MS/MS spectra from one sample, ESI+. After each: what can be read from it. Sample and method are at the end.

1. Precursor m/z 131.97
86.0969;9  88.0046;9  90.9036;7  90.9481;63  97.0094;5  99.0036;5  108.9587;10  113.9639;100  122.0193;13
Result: Reads as inorganic or metal-containing ion. Observed at 0.4 min.

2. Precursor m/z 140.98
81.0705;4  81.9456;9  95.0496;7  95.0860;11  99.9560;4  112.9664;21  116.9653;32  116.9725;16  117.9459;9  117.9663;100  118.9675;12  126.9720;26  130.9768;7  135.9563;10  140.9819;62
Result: Reads as inorganic or metal-containing ion. Observed at 0.4 min.

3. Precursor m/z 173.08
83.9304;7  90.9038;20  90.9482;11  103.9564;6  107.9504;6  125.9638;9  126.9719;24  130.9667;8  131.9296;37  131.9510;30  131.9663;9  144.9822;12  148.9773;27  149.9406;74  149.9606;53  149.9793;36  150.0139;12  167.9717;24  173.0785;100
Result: Reads as inorganic or metal-containing ion. Observed at 0.4 min.

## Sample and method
Organism: Homo sapiens
Instrument: Q Exactive
Method: Q Exactive
Material: feces
Title: AMG SeedGrant
